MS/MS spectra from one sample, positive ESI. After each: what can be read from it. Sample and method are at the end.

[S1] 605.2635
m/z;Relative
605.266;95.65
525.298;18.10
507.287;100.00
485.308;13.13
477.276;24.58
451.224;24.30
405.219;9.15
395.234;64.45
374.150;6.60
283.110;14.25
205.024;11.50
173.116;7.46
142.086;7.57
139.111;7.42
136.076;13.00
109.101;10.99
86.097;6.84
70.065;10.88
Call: Precursor loses HPO3 to 525.298, H3PO4 to 507.287. By mass alone: 142.086 C7H12NO2+, 139.111 C9H15O+, 136.076 C8H10NO+, 109.101 C8H13+, 86.097 C5H12N+, 70.065 C4H8N+. Retention time: 323 s.

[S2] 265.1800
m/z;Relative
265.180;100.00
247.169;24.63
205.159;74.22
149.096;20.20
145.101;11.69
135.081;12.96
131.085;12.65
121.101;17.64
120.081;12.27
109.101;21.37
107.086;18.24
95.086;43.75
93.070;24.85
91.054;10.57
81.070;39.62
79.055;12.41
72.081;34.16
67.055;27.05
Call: Precursor loses H2O to 247.169, C2H4O2 to 205.159. By mass alone: 149.096 C10H13O+, 145.101 C11H13+, 135.081 C9H11O+, 131.085 C10H11+, 121.101 C9H13+, 109.101 C8H13+, 107.086 C8H11+, 95.086 C7H11+, 93.070 C7H9+, 91.054 C7H7+, 81.070 C6H9+, 79.055 C6H7+, 72.081 C4H10N+, 67.055 C5H7+. Retention time: 324 s.

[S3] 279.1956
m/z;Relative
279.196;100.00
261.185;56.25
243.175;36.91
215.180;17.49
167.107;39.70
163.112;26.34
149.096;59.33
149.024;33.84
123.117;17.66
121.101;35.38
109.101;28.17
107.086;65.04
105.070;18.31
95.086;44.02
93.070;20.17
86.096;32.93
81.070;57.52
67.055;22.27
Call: Precursor loses H2O to 261.185, 2 H2O to 243.175, CH2O2 + H2O to 215.180. By mass alone: 163.112 C11H15O+, 149.096 C10H13O+, 123.117 C9H15+, 121.101 C9H13+, 109.101 C8H13+, 107.086 C8H11+, 105.070 C8H9+, 95.086 C7H11+, 93.070 C7H9+, 86.096 C5H12N+, 81.070 C6H9+, 67.055 C5H7+. Retention time: 329 s.

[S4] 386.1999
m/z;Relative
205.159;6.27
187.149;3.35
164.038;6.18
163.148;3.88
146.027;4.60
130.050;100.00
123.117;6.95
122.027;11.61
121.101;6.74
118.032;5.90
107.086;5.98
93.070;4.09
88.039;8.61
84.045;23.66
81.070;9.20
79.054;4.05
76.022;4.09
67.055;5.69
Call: Likely formula C19H31NO5S ([M+H]+, ion C19H32NO5S+). Class: Carboxylic acids and derivatives. Retention time: 330 s.
Peaks: 205.159 = C14H21O+; 164.038 = C5H10NO3S+; 146.027 = C5H8NO2S+; 130.050 = C5H8NO3+; 123.117 = C9H15+; 122.027 = C3H8NO2S+; 121.101 = C9H13+; 118.032 = C4H8NOS+; 107.086 = C8H11+; 93.070 = C7H9+; 88.039 = C3H6NO2+; 84.045 = C4H6NO+; 81.070 = C6H9+; 79.054 = C6H7+; 76.022 = C2H6NS+; 67.055 = C5H7+

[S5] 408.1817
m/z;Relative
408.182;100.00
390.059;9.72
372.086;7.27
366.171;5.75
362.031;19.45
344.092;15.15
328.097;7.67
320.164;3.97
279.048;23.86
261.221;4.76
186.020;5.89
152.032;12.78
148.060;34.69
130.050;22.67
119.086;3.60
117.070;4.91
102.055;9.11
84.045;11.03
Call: Likely formula C19H31NO5S ([M+Na]+, ion C19H31NNaO5S+). Class: Carboxylic acids and derivatives. Another ion of the same compound would help confirm this. Retention time: 331 s.
Peaks: 408.182 = precursor; 366.171 = C17H29NNaO4S+; 261.221 = C18H29O+; 152.032 = C5H7NNaO3+; 148.060 = C5H10NO4+; 130.050 = C5H8NO3+; 119.086 = C9H11+; 117.070 = C9H9+; 102.055 = C4H8NO2+; 84.045 = C4H6NO+

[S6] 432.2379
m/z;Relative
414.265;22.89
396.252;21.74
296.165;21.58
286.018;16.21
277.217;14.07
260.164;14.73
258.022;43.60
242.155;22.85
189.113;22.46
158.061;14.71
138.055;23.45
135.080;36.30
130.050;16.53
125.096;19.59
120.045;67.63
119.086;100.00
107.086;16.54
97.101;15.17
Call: Best ion formula, uncertain: C24H34NO6+. Retention time: 334 s.
Peaks: 296.165 = C19H22NO2+; 277.217 = C18H29O2+; 260.164 = C16H22NO2+; 242.155 = C16H20NO+; 189.113 = C9H17O4+; 158.061 = C10H8NO+; 138.055 = C7H8NO2+; 135.080 = C9H11O+; 130.050 = C5H8NO3+; 125.096 = C8H13O+; 120.045 = C7H6NO+; 119.086 = C9H11+; 107.086 = C8H11+; 97.101 = C7H13+

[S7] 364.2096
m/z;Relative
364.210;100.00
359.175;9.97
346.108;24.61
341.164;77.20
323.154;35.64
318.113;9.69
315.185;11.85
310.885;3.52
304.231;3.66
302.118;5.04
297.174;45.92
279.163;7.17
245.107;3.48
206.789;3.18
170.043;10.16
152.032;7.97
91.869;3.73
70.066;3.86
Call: The ion is C18H31NNaO5+. Another ion of the same compound would help confirm this. Much of the strong signal is not assigned to this ion. Retention time: 336 s.

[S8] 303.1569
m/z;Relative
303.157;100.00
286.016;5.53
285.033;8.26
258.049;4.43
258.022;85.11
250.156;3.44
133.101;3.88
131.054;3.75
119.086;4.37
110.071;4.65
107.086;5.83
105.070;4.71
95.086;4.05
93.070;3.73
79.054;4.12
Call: Best ion formula, uncertain: C16H24NaO4+. Another ion of the same compound would help confirm this. Retention time: 337 s.

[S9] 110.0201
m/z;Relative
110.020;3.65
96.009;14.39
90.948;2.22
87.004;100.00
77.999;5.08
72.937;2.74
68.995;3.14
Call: Likely magnesium adduct ion: MgC2H4N3O+. Retention time: 339 s.

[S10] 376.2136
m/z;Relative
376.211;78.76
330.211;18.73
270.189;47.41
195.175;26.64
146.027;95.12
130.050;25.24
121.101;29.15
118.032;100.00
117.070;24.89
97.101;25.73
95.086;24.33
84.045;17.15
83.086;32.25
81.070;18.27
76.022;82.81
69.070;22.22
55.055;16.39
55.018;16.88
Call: By mass alone: 130.050 C5H8NO3+, 121.101 C9H13+, 117.070 C9H9+, 97.101 C7H13+, 95.086 C7H11+, 84.045 C4H6NO+, 83.086 C6H11+, 81.070 C6H9+, 69.070 C5H9+, 55.055 C4H7+, 55.018 C3H3O+. Retention time: 340 s.

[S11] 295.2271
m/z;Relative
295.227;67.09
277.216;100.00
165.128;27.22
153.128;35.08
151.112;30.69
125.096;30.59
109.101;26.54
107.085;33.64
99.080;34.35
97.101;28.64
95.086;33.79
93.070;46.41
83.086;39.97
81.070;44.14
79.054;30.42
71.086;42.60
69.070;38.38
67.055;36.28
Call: Likely formula C18H30O3 ([M+H]+, ion C18H31O3+). Class: Fatty Acyls. Retention time: 342 s.
Peaks: 295.227 = precursor; 277.216 = C18H29O2+; 165.128 = C11H17O+; 153.128 = C10H17O+; 151.112 = C10H15O+; 125.096 = C8H13O+; 109.101 = C8H13+; 107.085 = C8H11+; 99.080 = C6H11O+; 97.101 = C7H13+; 95.086 = C7H11+; 93.070 = C7H9+; 83.086 = C6H11+; 81.070 = C6H9+; 79.054 = C6H7+; 71.086 = C5H11+; 69.070 = C5H9+; 67.055 = C5H7+

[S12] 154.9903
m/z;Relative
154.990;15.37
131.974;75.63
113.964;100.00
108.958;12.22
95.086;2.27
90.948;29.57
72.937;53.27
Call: Likely inorganic or metal-containing ion. Retention time: 342 s.

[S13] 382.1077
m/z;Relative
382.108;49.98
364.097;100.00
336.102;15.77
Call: Best ion formula, uncertain: C24H16NO4+. Retention time: 344 s.
Peaks: 382.108 = precursor; 364.097 = C24H14NO3+; 336.102 = C23H14NO2+

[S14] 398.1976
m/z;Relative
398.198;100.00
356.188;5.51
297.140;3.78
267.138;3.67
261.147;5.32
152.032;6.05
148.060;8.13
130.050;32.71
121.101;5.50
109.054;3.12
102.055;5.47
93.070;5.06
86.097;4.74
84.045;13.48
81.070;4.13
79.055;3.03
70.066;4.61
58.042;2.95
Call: Candidate ion formulas, none certain: C18H33NNaO5S+ 0.08. Precursor loses C2H2O to 356.188. By mass alone: 130.050 C5H8NO3+, 121.101 C9H13+, 102.055 C4H8NO2+, 93.070 C7H9+, 86.097 C5H12N+, 84.045 C4H6NO+, 81.070 C6H9+, 79.055 C6H7+, 70.066 C4H8N+. Retention time: 345 s.

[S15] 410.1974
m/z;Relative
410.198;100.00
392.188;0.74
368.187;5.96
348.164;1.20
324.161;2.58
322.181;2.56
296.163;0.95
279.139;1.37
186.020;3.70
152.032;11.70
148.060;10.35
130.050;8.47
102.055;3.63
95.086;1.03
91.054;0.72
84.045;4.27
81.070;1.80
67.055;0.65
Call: Likely formula C19H33NO5S ([M+Na]+, ion C19H33NNaO5S+). Class: Carboxylic acids and derivatives. Another ion of the same compound would help confirm this. Retention time: 348 s.
Peaks: 410.198 = precursor; 392.188 = C19H31NNaO4S+; 368.187 = C17H31NNaO4S+; 324.161 = C15H27NNaO3S+; 322.181 = C16H29NNaO2S+; 279.139 = C14H24NaO2S+; 186.020 = C5H9NNaO3S+; 152.032 = C5H7NNaO3+; 148.060 = C5H10NO4+; 130.050 = C5H8NO3+; 102.055 = C4H8NO2+; 95.086 = C7H11+; 91.054 = C7H7+; 84.045 = C4H6NO+; 81.070 = C6H9+; 67.055 = C5H7+

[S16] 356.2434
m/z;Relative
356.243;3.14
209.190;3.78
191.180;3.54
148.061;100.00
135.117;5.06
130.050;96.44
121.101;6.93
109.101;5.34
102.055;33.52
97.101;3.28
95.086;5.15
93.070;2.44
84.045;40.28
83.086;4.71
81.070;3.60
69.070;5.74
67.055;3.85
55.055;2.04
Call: A weak lead: FA 14:1 amide of glutamic acid, C19H33NO5, [M+H]+. Retention time: 349 s.
Peaks: 356.243 = precursor; 148.061 = C5H10NO4+; 135.117 = C10H15+; 130.050 = C5H8NO3+; 121.101 = C9H13+; 109.101 = C8H13+; 102.055 = C4H8NO2+; 95.086 = C7H11+; 84.045 = C4H6NO+; 83.086 = C6H11+; 69.070 = C5H9+

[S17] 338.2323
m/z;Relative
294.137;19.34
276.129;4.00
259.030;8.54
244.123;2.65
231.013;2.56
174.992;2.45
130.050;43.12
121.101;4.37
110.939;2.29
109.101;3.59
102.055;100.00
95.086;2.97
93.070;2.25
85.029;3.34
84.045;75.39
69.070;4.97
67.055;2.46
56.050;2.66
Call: Probably FA 15:1 amide of aspartic acid, C19H33NO5, as [M+H-H2O]+. Retention time: 350 s.
Peaks: 130.050 = C5H8NO3+; 121.101 = C9H13+; 102.055 = C4H8NO2+; 84.045 = C4H6NO+; 69.070 = C5H9+

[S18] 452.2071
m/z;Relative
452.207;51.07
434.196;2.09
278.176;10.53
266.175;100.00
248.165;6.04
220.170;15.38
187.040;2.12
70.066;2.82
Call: Candidate ion formulas, none certain: C18H34N3O8S+ 0.11. Retention time: 350 s.

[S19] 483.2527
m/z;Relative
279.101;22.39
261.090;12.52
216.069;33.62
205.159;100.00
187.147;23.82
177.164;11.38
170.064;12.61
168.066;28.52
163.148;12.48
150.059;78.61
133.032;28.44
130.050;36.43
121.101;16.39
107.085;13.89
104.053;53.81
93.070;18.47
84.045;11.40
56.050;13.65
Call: Likely formula C24H38N2O6S ([M+H]+, ion C24H39N2O6S+). Class: Carboxylic acids and derivatives. Retention time: 351 s.
Possible structures for C24H38N2O6S [M+H]+ (probability): CCCCCCCC=CC=CC=CC(=O)NC(CCC(=O)NC(CCSC)C(=O)O)C(=O)O (in silico) 0.12; CCCCCCCC=CC=CC=CC(=O)NC(CCC(=O)O)C(=O)NC(CCSC)C(=O)O (in silico) 0.04; none of these 0.84
Peaks: 279.101 = C10H19N2O5S+; 261.090 = C10H17N2O4S+; 216.069 = C9H14NO3S+; 205.159 = C14H21O+; 187.147 = C14H19+; 177.164 = C13H21+; 170.064 = C8H12NOS+; 168.066 = C8H10NO3+; 163.148 = C12H19+; 150.059 = C5H12NO2S+; 133.032 = C5H9O2S+; 130.050 = C5H8NO3+; 121.101 = C9H13+; 107.085 = C8H11+; 104.053 = C4H10NS+; 93.070 = C7H9+; 84.045 = C4H6NO+; 56.050 = C3H6N+

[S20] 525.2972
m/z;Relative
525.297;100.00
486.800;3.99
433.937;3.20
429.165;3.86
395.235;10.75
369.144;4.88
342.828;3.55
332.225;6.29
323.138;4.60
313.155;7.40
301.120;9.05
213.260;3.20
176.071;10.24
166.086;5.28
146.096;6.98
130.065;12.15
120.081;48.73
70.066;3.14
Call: Candidate ion formulas, none certain: C30H41N2O6+ 0.13. By mass alone: 146.096 C10H12N+, 130.065 C9H8N+, 120.081 C8H10N+, 70.066 C4H8N+. Retention time: 352 s.

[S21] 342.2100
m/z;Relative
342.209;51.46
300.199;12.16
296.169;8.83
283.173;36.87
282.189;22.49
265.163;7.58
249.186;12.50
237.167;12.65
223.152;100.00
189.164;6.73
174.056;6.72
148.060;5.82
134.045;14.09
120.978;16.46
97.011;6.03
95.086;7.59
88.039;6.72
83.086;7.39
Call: Best ion formula, uncertain: C18H32NO3S+. Another ion of the same compound would help confirm this. Retention time: 352 s.
Peaks: 342.209 = precursor; 300.199 = C16H30NO2S+; 296.169 = C16H26NO2S+; 283.173 = C16H27O2S+; 282.189 = C16H28NOS+; 265.163 = C16H25OS+; 249.186 = C16H25O2+; 237.167 = C15H25S+; 223.152 = C14H23S+; 189.164 = C14H21+; 97.011 = C5H5S+; 95.086 = C7H11+; 88.039 = C3H6NO2+; 83.086 = C6H11+

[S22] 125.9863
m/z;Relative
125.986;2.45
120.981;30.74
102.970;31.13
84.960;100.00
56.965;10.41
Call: Likely calcium adduct ion: CaC3H4NO2+. Retention time: 354 s.

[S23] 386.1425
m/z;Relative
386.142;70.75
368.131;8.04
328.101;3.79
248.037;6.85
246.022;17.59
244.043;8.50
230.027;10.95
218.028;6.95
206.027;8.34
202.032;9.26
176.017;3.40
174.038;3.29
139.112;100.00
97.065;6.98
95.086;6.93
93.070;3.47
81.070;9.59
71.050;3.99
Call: Candidate ion formulas, none certain: C15H25NNaO9+ 0.55; C21H24NO4S+ 0.44. Top candidate: [M+Na]+ of C15H25NO9. If C15H25NNaO9+: main product ions: 368.131 C15H23NNaO8+, 246.022 C6H9NNaO8+, 244.043 C7H11NNaO7+, 230.027 C6H9NNaO7+, 218.028 C5H9NNaO7+, 206.027 C4H9NNaO7+, 202.032 C5H9NNaO6+, 139.112 C9H15O+, 97.065 C6H9O+, 95.086 C7H11+, 81.070 C6H9+. Retention time: 358 s.

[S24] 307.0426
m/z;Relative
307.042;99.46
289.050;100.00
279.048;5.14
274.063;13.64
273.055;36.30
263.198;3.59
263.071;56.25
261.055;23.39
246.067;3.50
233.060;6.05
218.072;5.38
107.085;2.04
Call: Best ion formula, uncertain: C18H11O3S+. Another ion of the same compound would help confirm this. Retention time: 362 s.
Peaks: 307.042 = precursor; 279.048 = C17H11O2S+; 274.063 = C18H10O3+•; 263.071 = C17H11O3+; 261.055 = C17H9O3+; 233.060 = C16H9O2+

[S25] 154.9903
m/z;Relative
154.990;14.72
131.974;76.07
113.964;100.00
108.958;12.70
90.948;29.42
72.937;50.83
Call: Likely inorganic or metal-containing ion. Retention time: 363 s.

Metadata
Organism listed for the study: Bacteria
Acquired on: Q Exactive
Study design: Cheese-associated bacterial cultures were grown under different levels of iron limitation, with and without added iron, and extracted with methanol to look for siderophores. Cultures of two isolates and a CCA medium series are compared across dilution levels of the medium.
Strain: JB182
Treatment: iron added
Dataset: Cheese culture extracts 20190516
MassIVE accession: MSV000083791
